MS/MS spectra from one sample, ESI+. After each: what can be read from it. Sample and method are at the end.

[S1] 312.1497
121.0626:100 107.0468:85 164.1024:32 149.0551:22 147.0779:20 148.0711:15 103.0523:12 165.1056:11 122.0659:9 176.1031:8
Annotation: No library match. Formula: undetermined. RT = 6.3 min

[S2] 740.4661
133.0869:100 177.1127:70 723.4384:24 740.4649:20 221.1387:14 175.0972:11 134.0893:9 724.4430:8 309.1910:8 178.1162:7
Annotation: Likely HO-PEG16-OH, OCCOCCOCCOCCOCCOCCOCCOCCOCCOCCOCCOCCOCCOCCOCCOCCO or a close isomer (C32H66O17, [M+NH4]+). Estimated probability 0.74. RT = 4.4 min.
Peak assignments: m/z 740.4649 precursor; m/z 723.4384 C32H67O17+ loss of NH3; m/z 309.1910 C14H29O7+; m/z 221.1387 C10H21O5+; m/z 177.1127 C8H17O4+; m/z 175.0972 C8H15O4+; m/z 133.0869 C6H13O3+
Ranked candidates for C32H66O17 [M+NH4]+: HO-PEG16-OH, OCCOCCOCCOCCOCCOCCOCCOCCOCCOCCOCCOCCOCCOCCOCCOCCO: 0.40; none of these: 0.60

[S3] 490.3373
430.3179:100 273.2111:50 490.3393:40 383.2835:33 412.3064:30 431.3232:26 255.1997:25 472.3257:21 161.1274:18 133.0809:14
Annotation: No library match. Formula: undetermined. Losses from the precursor: H2O to 472.3257, C2H4O2 to 430.3179. RT = 6.1 min

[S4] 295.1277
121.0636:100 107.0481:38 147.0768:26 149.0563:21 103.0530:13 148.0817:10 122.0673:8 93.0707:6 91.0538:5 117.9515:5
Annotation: Best ion formula, uncertain: C14H19N2O5+. Estimated probability 0.65. RT = 6.5 min.
Peak assignments: m/z 149.0563 C4H9N2O4+; m/z 147.0768 C5H11N2O3+; m/z 121.0636 C8H9O+; m/z 107.0481 C7H7O+; m/z 103.0530 C8H7+; m/z 93.0707 C7H9+; m/z 91.0538 C7H7+

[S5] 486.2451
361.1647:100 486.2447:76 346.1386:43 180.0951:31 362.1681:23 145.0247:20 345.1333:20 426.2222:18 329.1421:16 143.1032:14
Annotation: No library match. Formula: undetermined. Losses from the precursor: C2H4O2 to 426.2222. RT = 6.3 min

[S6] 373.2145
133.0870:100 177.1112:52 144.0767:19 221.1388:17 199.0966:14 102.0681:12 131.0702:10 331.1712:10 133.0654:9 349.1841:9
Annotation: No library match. Tentative formulas, best first: C18H33N2O4S+, score 0.13. RT = 4.5 min

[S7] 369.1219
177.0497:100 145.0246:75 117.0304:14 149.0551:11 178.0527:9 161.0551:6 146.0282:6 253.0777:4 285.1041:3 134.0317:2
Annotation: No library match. Tentative formulas, best first: C15H21N4O5S+, score 0.16. RT = 6.2 min

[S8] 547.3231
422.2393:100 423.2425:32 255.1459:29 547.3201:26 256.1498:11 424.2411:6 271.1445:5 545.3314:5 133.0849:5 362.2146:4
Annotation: Ion C32H43N4O4+, likely [M+H]+ of C32H42N4O4; structure open. Class: Tetrapyrroles and derivatives. Estimated probability 0.76. RT = 6.9 min.
Peak assignments: m/z 422.2393 C25H32N3O3+; m/z 362.2146 C24H28NO2+; m/z 271.1445 C16H19N2O2+; m/z 255.1459 C11H19N4O3+

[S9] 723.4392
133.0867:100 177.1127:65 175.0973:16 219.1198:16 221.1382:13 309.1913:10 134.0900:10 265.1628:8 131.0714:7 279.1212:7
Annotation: [M+H]+ of C32H66O17, probably HO-PEG16-OH, OCCOCCOCCOCCOCCOCCOCCOCCOCCOCCOCCOCCOCCOCCOCCOCCO. Estimated probability 0.85. RT = 4.5 min.
Peak assignments: m/z 309.1913 C14H29O7+ (piece *CCOCCOCCOCCOCCOCCOCCO); m/z 279.1212 C15H19O5+; m/z 265.1628 C12H25O6+ (piece *CCOCCOCCOCCOCCOCCO); m/z 221.1382 C10H21O5+ (piece *CCOCCOCCOCCOCCO); m/z 177.1127 C8H17O4+ (piece *CCOCCOCCOCCO); m/z 175.0973 C8H15O4+; m/z 133.0867 C6H13O3+ (piece *CCOCCOCCO); m/z 131.0714 C6H11O3+
Ranked candidates for C32H66O17 [M+H]+: HO-PEG16-OH, OCCOCCOCCOCCOCCOCCOCCOCCOCCOCCOCCOCCOCCOCCOCCOCCO: 0.85; none of these: 0.15

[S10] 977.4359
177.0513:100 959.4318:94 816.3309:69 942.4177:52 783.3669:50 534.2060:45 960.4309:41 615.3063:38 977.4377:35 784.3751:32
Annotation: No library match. Formula: undetermined. Losses from the precursor: H2O to 959.4318. RT = 6.6 min

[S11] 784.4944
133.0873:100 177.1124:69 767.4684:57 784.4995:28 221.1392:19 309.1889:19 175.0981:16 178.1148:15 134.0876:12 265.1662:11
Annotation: Likely HO-PEG17-OH, OCCOCCOCCOCCOCCOCCOCCOCCOCCOCCOCCOCCOCCOCCOCCOCCOCCO or a close isomer (C34H70O18, [M+NH4]+). Estimated probability 0.72. RT = 4.6 min.
Peak assignments: m/z 784.4995 precursor; m/z 767.4684 C34H71O18+ loss of NH3; m/z 309.1889 C14H29O7+; m/z 265.1662 C12H25O6+; m/z 221.1392 C10H21O5+; m/z 177.1124 C8H17O4+; m/z 175.0981 C8H15O4+; m/z 133.0873 C6H13O3+
Ranked candidates for C34H70O18 [M+NH4]+: HO-PEG17-OH, OCCOCCOCCOCCOCCOCCOCCOCCOCCOCCOCCOCCOCCOCCOCCOCCOCCO: 0.34; none of these: 0.66

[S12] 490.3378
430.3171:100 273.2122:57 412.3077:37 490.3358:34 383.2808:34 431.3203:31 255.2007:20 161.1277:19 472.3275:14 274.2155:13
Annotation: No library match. Formula: undetermined. Losses from the precursor: H2O to 472.3275, C2H4O2 to 430.3171. RT = 6.2 min

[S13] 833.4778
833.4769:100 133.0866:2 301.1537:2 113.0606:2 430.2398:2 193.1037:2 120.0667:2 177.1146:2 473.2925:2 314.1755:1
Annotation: Best ion formula, uncertain: C36H74NaO19+. This ion alone may not settle the call. RT = 4.6 min

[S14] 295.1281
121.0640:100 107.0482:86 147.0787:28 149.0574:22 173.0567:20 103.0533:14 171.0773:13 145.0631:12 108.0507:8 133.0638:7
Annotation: Best ion formula, uncertain: C14H19N2O5+. Estimated probability 0.65. RT = 6.7 min.
Peak assignments: m/z 173.0567 C6H9N2O4+; m/z 171.0773 C7H11N2O3+; m/z 149.0574 C4H9N2O4+; m/z 147.0787 C10H11O+; m/z 145.0631 C10H9O+; m/z 133.0638 C9H9O+; m/z 121.0640 C8H9O+; m/z 107.0482 C7H7O+; m/z 103.0533 C8H7+

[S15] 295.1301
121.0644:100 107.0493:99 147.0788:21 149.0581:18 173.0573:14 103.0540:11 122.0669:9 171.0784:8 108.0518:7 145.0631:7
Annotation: Ion C19H19O3+, likely [M+H]+ of C19H18O3; structure open. Estimated probability 0.73. RT = 6.8 min.
Peak assignments: m/z 149.0581 C9H9O2+; m/z 147.0788 C10H11O+; m/z 145.0631 C10H9O+; m/z 121.0644 C8H9O+; m/z 107.0493 C7H7O+; m/z 103.0540 C8H7+

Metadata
Sample origin: Homo sapiens
Acquired on: maXis
Study design: MS/MS data were collected from human stool samples in a time course study.
Material: stool
Method: maXis instrument, MS/MS
Dataset: Human Stool Study from Human Stool
